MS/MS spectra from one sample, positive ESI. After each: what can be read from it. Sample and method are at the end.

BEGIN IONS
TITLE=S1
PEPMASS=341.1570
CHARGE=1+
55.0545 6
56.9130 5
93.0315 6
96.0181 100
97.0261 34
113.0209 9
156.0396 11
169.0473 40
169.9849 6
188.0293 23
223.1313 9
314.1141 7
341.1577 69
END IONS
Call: Tentative formulas, best first: C15H26NaO7+ 0.51. Top candidate: [M+Na]+ of C15H26O7. If C15H26NaO7+: fragment formulas: 223.1313 C11H20NaO3+, 169.0473 C6H10NaO4+, 113.0209 C3H6NaO3+, 97.0261 C3H6NaO2+, 93.0315 C4H6NaO+, 55.0545 C4H7+. Eluted at 3.5 min.

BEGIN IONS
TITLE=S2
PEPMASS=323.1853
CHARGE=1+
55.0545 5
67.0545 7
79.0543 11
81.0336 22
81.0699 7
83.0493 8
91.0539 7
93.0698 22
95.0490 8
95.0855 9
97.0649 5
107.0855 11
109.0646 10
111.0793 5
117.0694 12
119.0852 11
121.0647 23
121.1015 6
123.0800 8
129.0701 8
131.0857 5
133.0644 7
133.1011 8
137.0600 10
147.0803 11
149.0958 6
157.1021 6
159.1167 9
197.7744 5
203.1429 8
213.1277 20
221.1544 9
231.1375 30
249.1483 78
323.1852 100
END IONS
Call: Tentative composition C18H27O5+. The call may need more than this one scan. Estimated probability 0.70. Eluted at 3.7 min.

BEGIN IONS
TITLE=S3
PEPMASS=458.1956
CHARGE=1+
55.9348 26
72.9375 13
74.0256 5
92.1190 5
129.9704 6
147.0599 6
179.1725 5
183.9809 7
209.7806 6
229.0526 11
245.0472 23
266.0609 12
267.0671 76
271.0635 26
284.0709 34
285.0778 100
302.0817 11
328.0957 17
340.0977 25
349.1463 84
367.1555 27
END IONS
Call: Tentative formulas, best first: C28H28NO5+ 0.65; C20H32N3O7S+ 0.35. Top candidate: [M+H]+ of C28H27NO5. If C28H28NO5+: peaks explained: 340.0977 C22H14NO3+, 328.0957 C21H14NO3+, 284.0709 C19H10NO2+. Eluted at 4.1 min.

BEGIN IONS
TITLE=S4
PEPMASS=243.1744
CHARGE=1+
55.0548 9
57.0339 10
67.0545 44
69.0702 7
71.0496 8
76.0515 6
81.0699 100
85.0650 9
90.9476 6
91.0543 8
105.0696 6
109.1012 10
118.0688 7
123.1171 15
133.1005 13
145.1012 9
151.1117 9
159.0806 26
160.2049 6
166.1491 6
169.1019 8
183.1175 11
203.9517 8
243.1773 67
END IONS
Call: Tentative formulas, best first: C17H23O+ 0.74. If C17H23O+: fragment formulas: 159.0806 C11H11O+, 81.0699 C6H9+, 67.0545 C5H7+. Eluted at 4.9 min.

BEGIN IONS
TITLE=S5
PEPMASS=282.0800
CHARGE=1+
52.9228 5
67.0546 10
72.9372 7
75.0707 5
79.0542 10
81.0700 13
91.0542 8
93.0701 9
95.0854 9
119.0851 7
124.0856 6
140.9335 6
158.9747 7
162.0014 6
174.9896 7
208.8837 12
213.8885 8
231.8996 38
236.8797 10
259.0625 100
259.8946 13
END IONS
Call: Small ions: 95.0854 C7H11+, 93.0701 C7H9+, 81.0700 C6H9+, 79.0542 C6H7+, 67.0546 C5H7+. Eluted at 5.2 min.

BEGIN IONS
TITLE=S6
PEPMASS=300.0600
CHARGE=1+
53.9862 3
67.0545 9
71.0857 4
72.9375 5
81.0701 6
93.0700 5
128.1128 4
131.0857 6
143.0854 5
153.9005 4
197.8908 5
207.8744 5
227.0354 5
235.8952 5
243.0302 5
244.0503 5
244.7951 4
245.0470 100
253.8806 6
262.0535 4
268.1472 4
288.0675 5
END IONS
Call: Small ions: 93.0700 C7H9+, 81.0701 C6H9+, 67.0545 C5H7+. Eluted at 5.4 min.

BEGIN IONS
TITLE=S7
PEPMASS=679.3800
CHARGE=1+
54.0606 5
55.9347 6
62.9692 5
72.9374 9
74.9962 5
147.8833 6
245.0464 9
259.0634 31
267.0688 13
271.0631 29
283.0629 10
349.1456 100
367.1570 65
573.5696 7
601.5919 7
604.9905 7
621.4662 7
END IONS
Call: Tentative formulas, best first: C35H55N2O11+ 0.12. Eluted at 5.6 min.

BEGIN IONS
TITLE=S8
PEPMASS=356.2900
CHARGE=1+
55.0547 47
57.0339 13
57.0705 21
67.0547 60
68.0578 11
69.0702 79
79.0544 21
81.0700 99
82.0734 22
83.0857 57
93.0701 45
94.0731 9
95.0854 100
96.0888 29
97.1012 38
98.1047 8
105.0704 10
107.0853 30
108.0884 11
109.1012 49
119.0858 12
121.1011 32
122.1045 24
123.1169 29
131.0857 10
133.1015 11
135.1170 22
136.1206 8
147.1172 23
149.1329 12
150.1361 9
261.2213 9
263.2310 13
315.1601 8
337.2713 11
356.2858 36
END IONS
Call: Small ions: 95.0854 C7H11+, 83.0857 C6H11+, 81.0700 C6H9+, 69.0702 C5H9+, 67.0547 C5H7+. Tentative formulas, best first: C19H38N3O3+ 0.25. Eluted at 5.9 min.

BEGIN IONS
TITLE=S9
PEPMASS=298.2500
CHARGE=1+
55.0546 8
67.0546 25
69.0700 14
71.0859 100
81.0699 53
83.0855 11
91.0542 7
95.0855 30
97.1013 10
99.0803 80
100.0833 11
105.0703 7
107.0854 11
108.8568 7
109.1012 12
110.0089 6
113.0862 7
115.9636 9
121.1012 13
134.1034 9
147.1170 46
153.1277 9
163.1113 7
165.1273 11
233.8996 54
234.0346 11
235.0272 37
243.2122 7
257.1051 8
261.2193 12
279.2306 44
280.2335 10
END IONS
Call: Small ions: 147.1170 C11H15+, 99.0803 C6H11O+, 95.0855 C7H11+, 81.0699 C6H9+, 71.0859 C5H11+. Eluted at 6.7 min.

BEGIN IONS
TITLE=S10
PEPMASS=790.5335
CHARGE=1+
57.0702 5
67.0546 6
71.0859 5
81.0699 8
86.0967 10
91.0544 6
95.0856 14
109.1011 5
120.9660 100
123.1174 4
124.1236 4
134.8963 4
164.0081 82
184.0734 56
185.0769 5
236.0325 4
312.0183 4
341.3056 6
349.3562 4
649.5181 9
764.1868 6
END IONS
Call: Tentative composition C43H78NNaO8P+. Estimated probability 0.58. Eluted at 11.7 min.

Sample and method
Species: Mus musculus
Acquired on: Q Exactive
Study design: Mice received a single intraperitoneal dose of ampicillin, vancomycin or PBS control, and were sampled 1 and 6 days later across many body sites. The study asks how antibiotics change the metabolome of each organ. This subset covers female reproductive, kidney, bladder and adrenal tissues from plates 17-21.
Extract: methanol-water (1:1)
Sex: female
Material: ovary
Method: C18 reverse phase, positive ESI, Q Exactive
Data set: ABX 3D Mouse Plates 17-21
